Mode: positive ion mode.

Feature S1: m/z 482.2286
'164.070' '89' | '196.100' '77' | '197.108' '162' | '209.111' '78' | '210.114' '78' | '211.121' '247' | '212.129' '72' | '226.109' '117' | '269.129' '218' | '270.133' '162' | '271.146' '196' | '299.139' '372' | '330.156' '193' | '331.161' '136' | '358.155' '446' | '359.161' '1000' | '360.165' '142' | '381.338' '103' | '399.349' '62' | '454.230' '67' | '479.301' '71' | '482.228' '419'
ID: C26H32N3O6+; most likely C26H31N3O6 as [M+H]+. No structure assigned. Class: Tetrapyrroles and derivatives. This scan alone may not settle the call. Retention 3.0 min.

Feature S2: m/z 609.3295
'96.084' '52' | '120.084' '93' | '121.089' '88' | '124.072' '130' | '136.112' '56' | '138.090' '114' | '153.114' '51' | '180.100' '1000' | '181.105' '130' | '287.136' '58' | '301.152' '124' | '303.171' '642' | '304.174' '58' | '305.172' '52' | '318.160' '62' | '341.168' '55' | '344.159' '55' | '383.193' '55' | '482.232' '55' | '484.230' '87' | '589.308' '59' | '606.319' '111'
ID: Assigned ions: 484.230 C27H34NO7+, 301.152 C17H21N2O3+, 180.100 C10H14NO2+, 138.090 C8H12NO+. Best ion formula, uncertain: C33H45N4O7+. Class: Tetrapyrroles and derivatives. Retention 3.0 min.

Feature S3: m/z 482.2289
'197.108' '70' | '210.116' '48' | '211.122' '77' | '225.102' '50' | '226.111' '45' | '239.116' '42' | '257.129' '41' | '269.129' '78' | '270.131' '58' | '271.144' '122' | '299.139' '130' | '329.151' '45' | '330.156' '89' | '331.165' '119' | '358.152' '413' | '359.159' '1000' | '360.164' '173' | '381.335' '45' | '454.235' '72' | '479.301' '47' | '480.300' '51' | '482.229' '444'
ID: C26H32N3O6+; most likely C26H31N3O6 as [M+H]+. No structure assigned. Retention 3.0 min.

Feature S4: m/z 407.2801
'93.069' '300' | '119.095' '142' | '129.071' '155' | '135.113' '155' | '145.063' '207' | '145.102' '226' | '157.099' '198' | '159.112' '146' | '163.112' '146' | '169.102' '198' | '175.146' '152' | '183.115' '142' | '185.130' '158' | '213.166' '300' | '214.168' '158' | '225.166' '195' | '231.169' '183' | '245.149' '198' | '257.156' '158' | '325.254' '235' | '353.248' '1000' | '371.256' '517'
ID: Mass differences fit 2 H2O to 371.256, 3 H2O to 353.248. Ion formula C24H39O5+; adduct and structure open. This scan alone may not settle the call. Retention 3.0 min.

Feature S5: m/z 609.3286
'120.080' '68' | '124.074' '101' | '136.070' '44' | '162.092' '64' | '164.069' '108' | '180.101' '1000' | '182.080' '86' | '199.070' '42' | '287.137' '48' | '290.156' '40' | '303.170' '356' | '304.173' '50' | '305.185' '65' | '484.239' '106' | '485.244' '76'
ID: Assigned ions: 484.239 C26H34N3O6+, 303.170 C17H23N2O3+, 182.080 C9H12NO3+, 180.101 C10H14NO2+, 164.069 C9H10NO2+, 124.074 C7H10NO+. C33H45N4O7+; most likely C33H44N4O7 as [M+H]+. No structure assigned. Class: Tetrapyrroles and derivatives. Retention 3.0 min.
Chance of each structure for C33H44N4O7 [M+H]+: CCC1=C(C)C(Cc2[nH]c(Cc3[nH]c(CC4NC(=O)C(C)=C4CCO)c(C)c3CCC(=O)O)c(CCC(=O)O)c2C)NC1=O (0.30) | CC=C1C(=O)NC(Cc2[nH]c(Cc3[nH]c(=CC4NC(=O)C(C)C4CC)c(=CO)c3CCC(=O)O)c(CCC(=O)O)c2C)C1C (0.05) | other (0.65)

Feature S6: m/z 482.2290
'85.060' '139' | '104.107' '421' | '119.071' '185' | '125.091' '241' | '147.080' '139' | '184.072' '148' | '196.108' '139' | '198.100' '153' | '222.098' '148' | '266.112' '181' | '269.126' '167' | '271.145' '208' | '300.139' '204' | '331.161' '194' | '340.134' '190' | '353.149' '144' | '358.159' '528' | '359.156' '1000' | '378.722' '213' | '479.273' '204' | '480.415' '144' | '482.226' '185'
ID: C26H32N3O6+; most likely C26H31N3O6 as [M+H]+. No structure assigned. This scan alone may not settle the call. Retention 3.1 min.

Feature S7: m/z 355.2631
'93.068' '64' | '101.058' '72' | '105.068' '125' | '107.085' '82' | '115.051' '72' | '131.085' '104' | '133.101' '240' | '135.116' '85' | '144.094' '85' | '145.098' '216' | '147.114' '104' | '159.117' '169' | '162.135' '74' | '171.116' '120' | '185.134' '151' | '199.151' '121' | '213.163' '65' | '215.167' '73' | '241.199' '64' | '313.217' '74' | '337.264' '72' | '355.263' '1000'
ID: Ion formula C24H35O2+; adduct and structure open. This scan alone may not settle the call. Retention 3.1 min.

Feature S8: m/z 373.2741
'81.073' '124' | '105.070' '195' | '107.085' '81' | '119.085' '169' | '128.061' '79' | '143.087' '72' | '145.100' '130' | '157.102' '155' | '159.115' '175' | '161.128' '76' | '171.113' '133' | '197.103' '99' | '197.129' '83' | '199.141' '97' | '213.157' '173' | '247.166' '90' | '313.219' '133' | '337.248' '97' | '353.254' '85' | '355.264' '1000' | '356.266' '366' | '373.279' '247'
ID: Ion formula C24H37O3+; adduct and structure open. This scan alone may not settle the call. Retention 3.1 min.

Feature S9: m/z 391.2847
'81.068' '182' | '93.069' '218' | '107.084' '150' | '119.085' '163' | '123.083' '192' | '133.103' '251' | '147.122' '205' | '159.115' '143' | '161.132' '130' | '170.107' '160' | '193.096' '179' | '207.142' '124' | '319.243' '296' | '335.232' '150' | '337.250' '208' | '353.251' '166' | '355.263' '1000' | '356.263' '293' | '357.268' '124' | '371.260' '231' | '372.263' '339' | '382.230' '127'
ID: Mass differences fit 2 H2O to 355.263, 3 H2O to 337.250. Ion formula C24H39O4+; adduct and structure open. Retention 3.1 min.

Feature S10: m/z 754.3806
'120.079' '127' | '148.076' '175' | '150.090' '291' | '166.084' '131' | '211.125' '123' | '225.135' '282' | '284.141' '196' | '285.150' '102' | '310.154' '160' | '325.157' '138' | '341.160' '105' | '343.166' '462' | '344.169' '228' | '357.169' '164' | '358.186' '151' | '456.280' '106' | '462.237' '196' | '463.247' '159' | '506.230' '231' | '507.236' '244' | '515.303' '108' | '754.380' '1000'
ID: By mass alone: 120.079 C8H10N+. Possible markers: 120.079 (phenylalanine immonium). Retention 3.1 min.

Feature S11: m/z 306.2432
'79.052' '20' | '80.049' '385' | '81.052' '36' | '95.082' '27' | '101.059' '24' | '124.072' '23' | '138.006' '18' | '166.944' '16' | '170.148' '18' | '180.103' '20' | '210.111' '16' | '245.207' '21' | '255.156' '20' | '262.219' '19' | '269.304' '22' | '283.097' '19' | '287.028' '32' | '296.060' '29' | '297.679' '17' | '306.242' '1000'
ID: C19H32NO2+; most likely C19H32NO2 as [M]+. No structure assigned. This scan alone may not settle the call. Retention 3.1 min.
Chance of each structure for C19H32NO2 [M]+: 14-pyridin-1-ium-1-yltetradecanoic acid, O=C(O)CCCCCCCCCCCCC[n+]1ccccc1 (0.37) | other (0.63)

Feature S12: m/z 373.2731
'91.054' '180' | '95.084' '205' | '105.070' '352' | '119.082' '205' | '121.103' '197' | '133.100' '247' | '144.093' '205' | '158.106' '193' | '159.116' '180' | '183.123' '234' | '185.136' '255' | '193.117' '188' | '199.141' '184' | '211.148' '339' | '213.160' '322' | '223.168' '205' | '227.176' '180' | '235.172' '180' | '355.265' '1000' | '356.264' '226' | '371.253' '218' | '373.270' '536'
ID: Ion formula C24H37O3+; adduct and structure open. This scan alone may not settle the call. Retention 3.1 min.

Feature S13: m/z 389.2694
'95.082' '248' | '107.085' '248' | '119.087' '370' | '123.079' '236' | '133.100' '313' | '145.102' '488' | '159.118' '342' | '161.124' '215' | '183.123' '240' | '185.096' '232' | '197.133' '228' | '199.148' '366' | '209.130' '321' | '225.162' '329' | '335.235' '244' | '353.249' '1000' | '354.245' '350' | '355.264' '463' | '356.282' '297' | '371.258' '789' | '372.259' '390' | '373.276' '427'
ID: Mass differences fit H2O to 371.258, 3 H2O to 335.235. Best ion formula, uncertain: C24H37O4+. This scan alone may not settle the call. Retention 3.1 min.

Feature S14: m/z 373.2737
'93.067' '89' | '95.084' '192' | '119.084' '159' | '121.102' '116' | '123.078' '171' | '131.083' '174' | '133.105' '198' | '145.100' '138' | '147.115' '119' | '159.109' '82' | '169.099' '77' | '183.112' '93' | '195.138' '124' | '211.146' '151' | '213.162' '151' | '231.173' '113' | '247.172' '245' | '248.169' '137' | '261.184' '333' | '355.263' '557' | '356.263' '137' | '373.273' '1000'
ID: Mass differences fit H2O to 355.263. Fragment formulas: 355.263 C24H35O2+, 261.184 C17H25O2+, 95.084 C7H11+. Ion formula C24H37O3+; adduct and structure open. Retention 3.1 min.

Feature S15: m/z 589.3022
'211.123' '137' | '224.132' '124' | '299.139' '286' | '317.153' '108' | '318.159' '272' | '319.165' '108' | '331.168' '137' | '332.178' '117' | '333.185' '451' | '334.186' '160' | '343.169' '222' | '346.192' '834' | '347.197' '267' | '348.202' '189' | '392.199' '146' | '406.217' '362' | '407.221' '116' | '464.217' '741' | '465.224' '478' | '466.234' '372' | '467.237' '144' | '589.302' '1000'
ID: Fragments: 466.234 C31H32NO3+, 465.224 C28H33O6+, 333.185 C23H25O2+. C33H41N4O6+; most likely C33H40N4O6 as [M+H]+. No structure assigned. Retention 3.1 min.
Chance of each structure for C33H40N4O6 [M+H]+: CC=C1C(=CC2=NC(=Cc3[nH]c(CC4NC(=O)C(CC)=C4C)c(C)c3CCC(=O)O)C(CCC(=O)O)=C2C)NC(=O)C1C (in silico) (0.10) | other (0.90)

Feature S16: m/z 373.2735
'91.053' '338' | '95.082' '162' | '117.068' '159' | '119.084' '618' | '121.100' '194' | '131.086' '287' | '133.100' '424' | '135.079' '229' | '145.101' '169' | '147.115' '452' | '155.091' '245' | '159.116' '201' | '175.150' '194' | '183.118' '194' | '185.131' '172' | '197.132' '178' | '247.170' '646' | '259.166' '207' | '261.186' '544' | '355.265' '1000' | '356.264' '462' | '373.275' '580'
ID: By mass alone: 133.100 C10H13+, 119.084 C9H11+, 91.053 C7H7+. Possible markers: 91.053 (benzyl or tropylium). Retention 3.1 min.

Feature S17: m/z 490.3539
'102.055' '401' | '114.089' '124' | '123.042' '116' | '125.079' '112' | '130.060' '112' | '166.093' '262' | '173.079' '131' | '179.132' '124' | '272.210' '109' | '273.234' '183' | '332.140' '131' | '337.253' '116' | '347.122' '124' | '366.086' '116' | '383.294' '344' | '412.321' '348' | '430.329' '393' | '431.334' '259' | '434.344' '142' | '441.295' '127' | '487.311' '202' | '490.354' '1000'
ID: Mass differences fit C2H4O2 to 430.329. Retention 3.2 min.

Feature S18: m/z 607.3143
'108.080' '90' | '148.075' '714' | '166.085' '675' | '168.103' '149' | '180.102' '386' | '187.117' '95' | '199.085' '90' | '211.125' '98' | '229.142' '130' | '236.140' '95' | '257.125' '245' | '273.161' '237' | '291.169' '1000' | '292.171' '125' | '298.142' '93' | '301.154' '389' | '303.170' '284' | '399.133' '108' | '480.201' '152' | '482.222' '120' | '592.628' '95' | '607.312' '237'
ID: C33H43N4O7+; most likely C33H42N4O7 as [M+H]+. No structure assigned. This scan alone may not settle the call. Retention 3.2 min.

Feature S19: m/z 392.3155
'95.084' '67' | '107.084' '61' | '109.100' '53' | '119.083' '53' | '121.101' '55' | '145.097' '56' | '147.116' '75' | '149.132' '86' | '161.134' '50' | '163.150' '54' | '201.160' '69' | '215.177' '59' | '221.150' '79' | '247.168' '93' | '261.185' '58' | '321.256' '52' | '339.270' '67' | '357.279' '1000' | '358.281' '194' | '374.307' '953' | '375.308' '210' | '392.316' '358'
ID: Best ion formula, uncertain: C24H42NO3+. This scan alone may not settle the call. Retention 3.2 min.

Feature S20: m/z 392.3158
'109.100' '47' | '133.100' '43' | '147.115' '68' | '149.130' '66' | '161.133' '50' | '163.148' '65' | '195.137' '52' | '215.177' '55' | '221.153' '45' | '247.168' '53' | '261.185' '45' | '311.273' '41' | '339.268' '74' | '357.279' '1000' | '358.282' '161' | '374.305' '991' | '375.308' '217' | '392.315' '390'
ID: Mass differences fit H2O to 374.305. Peaks explained: 374.305 C24H40NO2+, 339.268 C24H35O+. Ion formula C24H42NO3+; adduct and structure open. Retention 3.2 min.

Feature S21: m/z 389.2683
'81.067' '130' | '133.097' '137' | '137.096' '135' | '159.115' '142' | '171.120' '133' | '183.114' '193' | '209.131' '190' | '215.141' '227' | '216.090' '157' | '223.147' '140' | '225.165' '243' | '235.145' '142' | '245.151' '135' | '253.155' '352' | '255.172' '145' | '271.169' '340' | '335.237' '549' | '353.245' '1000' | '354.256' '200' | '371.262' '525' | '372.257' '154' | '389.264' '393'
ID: Mass differences fit 2 H2O to 353.245. Main product ions: 353.245 C24H33O2+, 271.169 C18H23O2+. Ion formula C24H37O4+; adduct and structure open. Retention 3.3 min.

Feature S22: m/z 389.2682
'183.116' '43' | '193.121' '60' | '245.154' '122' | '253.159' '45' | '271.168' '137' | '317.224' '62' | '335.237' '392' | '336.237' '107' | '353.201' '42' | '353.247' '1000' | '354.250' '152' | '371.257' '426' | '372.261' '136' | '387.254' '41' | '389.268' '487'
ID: Mass differences fit H2O to 371.257, 2 H2O to 353.247. Peaks explained: 371.257 C24H35O3+, 353.247 C24H33O2+, 271.168 C18H23O2+. Likely 7-Ketodeoxycholic acid, CC(CCC(=O)O)C1CCC2C3C(=O)CC4CC(O)CCC4(C)C3CC(O)C12C (C24H38O5, [M+H-H2O]+). Retention 3.3 min.
Chance of each structure: 7-Ketodeoxycholic acid, CC(CCC(=O)O)C1CCC2C3C(=O)CC4CC(O)CCC4(C)C3CC(O)C12C as [M+H-H2O]+ (0.70) | CC(CCC(=O)O)C1CCC2C3=CCC4CC(O)CCC4(C)C3=CC(O)C21C as [M+H]+ (0.04) | other (0.26)

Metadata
Organism or sample type: Homo sapiens
Mass spectrometer: maXis
Material: feces
Method: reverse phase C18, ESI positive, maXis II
Clinical group: liver cirrhosis
Extract: methanol-water (1:1)
Project: twin study
MassIVE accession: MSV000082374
